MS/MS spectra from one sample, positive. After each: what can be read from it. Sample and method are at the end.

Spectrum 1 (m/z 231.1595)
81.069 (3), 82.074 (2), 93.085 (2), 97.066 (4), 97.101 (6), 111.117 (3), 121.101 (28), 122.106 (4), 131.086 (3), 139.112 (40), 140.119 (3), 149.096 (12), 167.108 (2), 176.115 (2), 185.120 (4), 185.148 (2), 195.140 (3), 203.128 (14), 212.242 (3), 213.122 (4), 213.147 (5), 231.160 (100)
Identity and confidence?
[M+H]+ of C12H22O4; best candidate, uncertain: 10-ethoxy-10-oxodecanoic acid, CCOC(=O)CCCCCCCCC(=O)O. Likely class: Fatty Acyls. Eluted at 4.8 min.
Possible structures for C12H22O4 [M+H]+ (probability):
  10-ethoxy-10-oxodecanoic acid, CCOC(=O)CCCCCCCCC(=O)O 0.60
  Dodecanedioic acid, O=C(O)CCCCCCCCCCC(=O)O 0.04
  none of these 0.36
Annotated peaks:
  231.160 C12H23O4+ (precursor)
  213.147 C12H21O3+ (loss of H2O)
  203.128 C10H19O4+ (loss of C2H4)
  167.108 C10H15O2+ (loss of C2H8O2)
  149.096 C10H13O+ (loss of C2H10O3)
  139.112 C9H15O+ (loss of C3H8O3)
  131.086 C10H11+
  121.101 C9H13+
  111.117 C8H15+
  97.101 C7H13+
  81.069 C6H9+

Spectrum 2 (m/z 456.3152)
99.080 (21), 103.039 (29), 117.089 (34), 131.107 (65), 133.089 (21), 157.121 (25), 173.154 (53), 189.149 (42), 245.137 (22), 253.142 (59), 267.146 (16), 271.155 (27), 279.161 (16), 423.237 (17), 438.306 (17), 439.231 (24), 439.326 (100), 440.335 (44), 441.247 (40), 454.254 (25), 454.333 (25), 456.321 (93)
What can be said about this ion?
Mass differences fit H2O to 438.306. By mass alone: 103.039 C4H7O3+. Formula: undetermined. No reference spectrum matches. Eluted at 4.9 min.

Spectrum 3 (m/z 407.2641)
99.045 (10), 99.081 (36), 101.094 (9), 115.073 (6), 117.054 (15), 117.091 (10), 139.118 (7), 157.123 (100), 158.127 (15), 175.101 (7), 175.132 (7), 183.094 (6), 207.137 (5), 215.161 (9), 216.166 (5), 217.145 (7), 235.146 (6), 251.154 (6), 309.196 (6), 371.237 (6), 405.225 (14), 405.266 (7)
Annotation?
Ion formula probably C20H39O8+. This ion alone may not settle the call. Eluted at 4.9 min.
Annotated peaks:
  217.145 C11H21O4+
  207.137 C13H19O2+
  175.132 C9H19O3+
  157.123 C9H17O2+
  117.091 C6H13O2+
  117.054 C5H9O3+
  99.081 C6H11O+

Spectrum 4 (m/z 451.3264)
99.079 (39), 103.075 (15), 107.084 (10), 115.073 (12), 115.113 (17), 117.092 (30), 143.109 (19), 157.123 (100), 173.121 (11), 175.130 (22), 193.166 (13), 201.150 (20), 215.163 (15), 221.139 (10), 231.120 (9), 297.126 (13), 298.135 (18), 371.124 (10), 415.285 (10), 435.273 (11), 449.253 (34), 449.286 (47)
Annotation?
Ion formula probably C23H47O8+. Eluted at 5.1 min.

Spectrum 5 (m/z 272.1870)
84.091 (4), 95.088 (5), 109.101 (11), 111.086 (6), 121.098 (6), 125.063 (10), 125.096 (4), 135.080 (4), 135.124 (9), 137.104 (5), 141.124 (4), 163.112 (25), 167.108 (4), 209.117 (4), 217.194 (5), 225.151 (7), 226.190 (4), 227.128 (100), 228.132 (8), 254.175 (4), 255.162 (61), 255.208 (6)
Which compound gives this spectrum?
Ion C14H26NO4+, likely [M+NH4]+ of C14H22O4; structure open. This scan alone may not settle the call. Eluted at 5.1 min.
Annotated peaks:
  254.175 C14H24NO3+ (loss of H2O)
  227.128 C12H19O4+ (loss of C2H7N)
  209.117 C12H17O3+ (loss of C2H9NO)
  163.112 C11H15O+
  135.080 C9H11O+
  125.096 C8H13O+
  109.101 C8H13+

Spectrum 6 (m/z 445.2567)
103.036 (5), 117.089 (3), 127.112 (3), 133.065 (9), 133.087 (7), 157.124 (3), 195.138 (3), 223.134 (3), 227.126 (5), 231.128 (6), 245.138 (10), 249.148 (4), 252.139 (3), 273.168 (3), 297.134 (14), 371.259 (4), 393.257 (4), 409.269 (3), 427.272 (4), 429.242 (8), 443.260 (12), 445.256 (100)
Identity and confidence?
Ion formula probably C21H42KO7+. This ion alone may not settle the call. Eluted at 5.2 min.

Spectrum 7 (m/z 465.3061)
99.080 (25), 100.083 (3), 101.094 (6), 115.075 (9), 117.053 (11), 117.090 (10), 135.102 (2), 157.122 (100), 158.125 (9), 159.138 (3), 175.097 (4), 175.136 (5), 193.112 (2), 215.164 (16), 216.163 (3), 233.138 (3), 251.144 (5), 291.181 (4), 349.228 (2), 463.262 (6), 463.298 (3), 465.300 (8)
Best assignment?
Ion C23H45O9+, likely [M+H]+ of C23H44O9; structure open. Eluted at 5.3 min.
Annotated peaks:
  465.300 C23H45O9+ (precursor)
  291.181 C14H27O6+
  251.144 C18H19O+
  215.164 C12H23O3+
  157.122 C9H17O2+
  117.090 C6H13O2+
  117.053 C5H9O3+
  115.075 C6H11O2+
  99.080 C6H11O+

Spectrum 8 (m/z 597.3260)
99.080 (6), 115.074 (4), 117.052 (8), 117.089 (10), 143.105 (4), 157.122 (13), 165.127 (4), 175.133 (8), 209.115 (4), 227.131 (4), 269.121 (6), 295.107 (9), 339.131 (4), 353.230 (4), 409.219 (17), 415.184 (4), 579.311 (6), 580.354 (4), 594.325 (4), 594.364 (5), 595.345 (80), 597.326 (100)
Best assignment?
Ion formula probably C29H50NaO11+. This ion alone may not settle the call. Eluted at 5.4 min.

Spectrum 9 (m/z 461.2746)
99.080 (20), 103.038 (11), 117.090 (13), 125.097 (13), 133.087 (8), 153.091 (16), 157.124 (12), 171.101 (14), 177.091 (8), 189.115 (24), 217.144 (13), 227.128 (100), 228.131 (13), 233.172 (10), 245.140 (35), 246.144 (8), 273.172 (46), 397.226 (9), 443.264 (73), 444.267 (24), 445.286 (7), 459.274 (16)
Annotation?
Ion C23H41O9+, likely [M+H]+ of C23H40O9; structure open. This scan alone may not settle the call. Eluted at 5.4 min.
Annotated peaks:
  443.264 C23H39O8+ (loss of H2O)
  245.140 C12H21O5+
  227.128 C12H19O4+
  217.144 C11H21O4+
  177.091 C11H13O2+
  171.101 C9H15O3+
  153.091 C9H13O2+
  133.087 C6H13O3+
  117.090 C6H13O2+
  103.038 C4H7O3+
  99.080 C6H11O+

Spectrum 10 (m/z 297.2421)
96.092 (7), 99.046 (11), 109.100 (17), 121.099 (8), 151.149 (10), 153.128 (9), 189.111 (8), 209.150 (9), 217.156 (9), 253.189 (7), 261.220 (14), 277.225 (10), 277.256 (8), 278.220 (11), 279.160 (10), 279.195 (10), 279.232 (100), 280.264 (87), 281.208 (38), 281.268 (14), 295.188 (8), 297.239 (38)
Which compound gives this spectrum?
A weak lead: FA 18:2;O, C18H32O3, [M+H]+. Eluted at 5.4 min.

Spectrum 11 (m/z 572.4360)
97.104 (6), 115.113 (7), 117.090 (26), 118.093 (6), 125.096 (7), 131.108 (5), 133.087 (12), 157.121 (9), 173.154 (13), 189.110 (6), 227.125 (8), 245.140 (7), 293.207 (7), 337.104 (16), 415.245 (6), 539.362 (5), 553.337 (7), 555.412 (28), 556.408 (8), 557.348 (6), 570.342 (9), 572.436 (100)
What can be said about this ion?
Mass differences fit NH3 to 555.412. By mass alone: 173.154 C10H21O2+, 115.113 C7H15O+. Formula: undetermined. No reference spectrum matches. Eluted at 5.7 min.

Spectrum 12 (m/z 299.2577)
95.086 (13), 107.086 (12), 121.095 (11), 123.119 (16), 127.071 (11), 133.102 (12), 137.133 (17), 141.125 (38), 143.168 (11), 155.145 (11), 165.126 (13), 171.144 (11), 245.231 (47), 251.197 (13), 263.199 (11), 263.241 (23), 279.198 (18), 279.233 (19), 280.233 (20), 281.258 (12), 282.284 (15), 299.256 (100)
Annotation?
Ion formula probably C18H35O3+. Some main peaks are unassigned, so the spectrum may be mixed. Eluted at 5.7 min.

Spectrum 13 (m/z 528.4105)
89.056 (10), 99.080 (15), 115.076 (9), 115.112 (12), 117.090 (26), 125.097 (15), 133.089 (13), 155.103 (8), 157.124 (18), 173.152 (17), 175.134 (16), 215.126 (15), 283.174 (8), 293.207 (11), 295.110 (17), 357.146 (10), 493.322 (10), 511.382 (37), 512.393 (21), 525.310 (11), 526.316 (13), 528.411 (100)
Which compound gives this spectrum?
Ion formula probably C26H58NO9+. This scan alone may not settle the call. Eluted at 5.7 min.
Annotated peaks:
  528.411 C26H58NO9+ (precursor)
  511.382 C26H55O9+ (loss of NH3)
  283.174 C12H27O7+
  215.126 C11H19O4+
  175.134 C12H17N+•
  173.152 C10H21O2+
  125.097 C8H13O+
  117.090 C6H13O2+
  115.112 C7H15O+
  115.076 C6H11O2+
  99.080 C6H11O+

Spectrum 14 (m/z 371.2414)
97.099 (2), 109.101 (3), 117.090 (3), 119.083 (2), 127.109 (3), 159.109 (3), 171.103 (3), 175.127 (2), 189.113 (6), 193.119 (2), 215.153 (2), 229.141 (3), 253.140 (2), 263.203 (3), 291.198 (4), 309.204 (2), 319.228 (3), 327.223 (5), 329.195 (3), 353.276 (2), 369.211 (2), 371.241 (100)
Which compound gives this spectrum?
Ion formula probably C20H35O6+. This ion alone may not settle the call. Eluted at 5.7 min.

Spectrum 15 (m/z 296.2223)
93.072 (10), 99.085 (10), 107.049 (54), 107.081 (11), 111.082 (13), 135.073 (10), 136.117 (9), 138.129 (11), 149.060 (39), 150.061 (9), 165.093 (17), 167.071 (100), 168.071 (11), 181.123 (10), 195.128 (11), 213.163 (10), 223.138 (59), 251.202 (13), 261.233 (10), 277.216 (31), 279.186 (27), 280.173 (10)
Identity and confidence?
Ion formula probably C17H30NO3+. Eluted at 5.7 min.

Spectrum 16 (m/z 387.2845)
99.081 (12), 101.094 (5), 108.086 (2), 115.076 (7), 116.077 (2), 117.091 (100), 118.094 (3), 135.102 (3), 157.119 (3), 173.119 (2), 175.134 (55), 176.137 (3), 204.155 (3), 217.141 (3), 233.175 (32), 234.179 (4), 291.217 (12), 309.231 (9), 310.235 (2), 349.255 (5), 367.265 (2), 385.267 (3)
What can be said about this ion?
Ranked ion formulas (unconfirmed): C20H39N2O5+ 0.51. If right, neutral C20H38N2O5, [M+H]+. If C20H39N2O5+: main product ions: 291.217 C15H31O5+, 233.175 C12H25O4+, 175.134 C9H19O3+, 117.091 C6H13O2+, 115.076 C6H11O2+, 99.081 C6H11O+. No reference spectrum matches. Eluted at 6.1 min.

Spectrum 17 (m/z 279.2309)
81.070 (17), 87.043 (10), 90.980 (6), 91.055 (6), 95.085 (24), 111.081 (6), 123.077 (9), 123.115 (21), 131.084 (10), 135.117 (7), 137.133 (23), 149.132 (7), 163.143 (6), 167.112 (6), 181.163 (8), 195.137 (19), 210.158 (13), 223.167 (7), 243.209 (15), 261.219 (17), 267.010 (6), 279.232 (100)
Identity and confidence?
Ion formula C18H31O2+; adduct and structure open. Eluted at 6.2 min.

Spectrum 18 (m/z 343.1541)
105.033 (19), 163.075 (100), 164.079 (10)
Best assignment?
[M+H]+ of C20H22O5; best candidate, uncertain: Di(propylene glycol) dibenzoate, CC(COCC(C)OC(=O)c1ccccc1)OC(=O)c1ccccc1. Likely class: Benzene and substituted derivatives. Eluted at 6.3 min.
Possible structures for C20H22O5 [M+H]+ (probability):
  Di(propylene glycol) dibenzoate, CC(COCC(C)OC(=O)c1ccccc1)OC(=O)c1ccccc1 0.61
  2-(2-benzoyloxypropoxy)propyl benzoate, CC(COC(=O)c1ccccc1)OCC(C)OC(=O)c1ccccc1 0.11
  3-(3-benzoyloxypropoxy)propyl benzoate, O=C(OCCCOCCCOC(=O)c1ccccc1)c1ccccc1 0.10
  2-(1-benzoyloxypropan-2-yloxy)propyl benzoate, CC(COC(=O)c1ccccc1)OC(C)COC(=O)c1ccccc1 0.09
  none of these 0.09
Annotated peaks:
  163.075 C10H11O2+
  105.033 C7H5O+

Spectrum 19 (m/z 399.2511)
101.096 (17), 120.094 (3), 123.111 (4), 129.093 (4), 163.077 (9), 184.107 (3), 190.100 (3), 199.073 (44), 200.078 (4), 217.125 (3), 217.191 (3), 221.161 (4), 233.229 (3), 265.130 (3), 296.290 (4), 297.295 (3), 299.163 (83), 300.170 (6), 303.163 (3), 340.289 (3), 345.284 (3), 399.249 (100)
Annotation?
[M+H]+ of C18H39O7P, probably Tri(butoxyethyl)phosphate, CCCCOCCOP(=O)(OCCOCCCC)OCCOCCCC. Likely class: Organic phosphoric acids and derivatives. This scan alone may not settle the call. Eluted at 6.4 min.
Possible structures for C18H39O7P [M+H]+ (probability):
  Tri(butoxyethyl)phosphate, CCCCOCCOP(=O)(OCCOCCCC)OCCOCCCC 0.85
  tris[2-(2-methylpropoxy)ethyl] phosphate, CC(C)COCCOP(=O)(OCCOCC(C)C)OCCOCC(C)C 0.03
  none of these 0.12
Annotated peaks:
  399.249 C18H40O7P+ (precursor)
  299.163 C12H28O6P+ from *OP(=O)(OCCOCCCC)OCCOCCCC
  199.073 C6H16O5P+
  101.096 C6H13O+ from *CCOCCCC

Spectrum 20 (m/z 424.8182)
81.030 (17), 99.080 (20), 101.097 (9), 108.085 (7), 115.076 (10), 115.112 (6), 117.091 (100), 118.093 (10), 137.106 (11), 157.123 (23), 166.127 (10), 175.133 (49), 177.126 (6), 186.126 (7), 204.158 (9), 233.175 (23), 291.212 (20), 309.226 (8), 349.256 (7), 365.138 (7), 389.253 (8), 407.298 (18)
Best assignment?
By mass alone: 157.123 C9H17O2+, 115.112 C7H15O+, 115.076 C6H11O2+, 101.097 C6H13O+. Formula: undetermined. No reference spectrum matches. Eluted at 6.4 min.

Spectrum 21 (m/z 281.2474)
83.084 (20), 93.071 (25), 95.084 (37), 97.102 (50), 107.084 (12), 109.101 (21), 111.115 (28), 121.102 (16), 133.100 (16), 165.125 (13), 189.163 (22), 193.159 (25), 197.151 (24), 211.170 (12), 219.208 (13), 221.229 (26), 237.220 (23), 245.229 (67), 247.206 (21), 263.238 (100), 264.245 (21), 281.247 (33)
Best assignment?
Ion formula C18H33O2+; adduct and structure open. This scan alone may not settle the call. Eluted at 6.5 min.

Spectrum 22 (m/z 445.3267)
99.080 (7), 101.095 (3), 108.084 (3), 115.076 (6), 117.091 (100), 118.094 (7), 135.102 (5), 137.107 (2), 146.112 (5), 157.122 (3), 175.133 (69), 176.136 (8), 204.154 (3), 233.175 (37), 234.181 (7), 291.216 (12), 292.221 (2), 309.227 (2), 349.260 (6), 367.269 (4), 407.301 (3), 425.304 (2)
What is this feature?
Ranked ion formulas (unconfirmed): C23H45N2O6+ 0.25. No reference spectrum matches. Eluted at 6.6 min.

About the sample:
Acquired on: maXis
Run type: blank
Study: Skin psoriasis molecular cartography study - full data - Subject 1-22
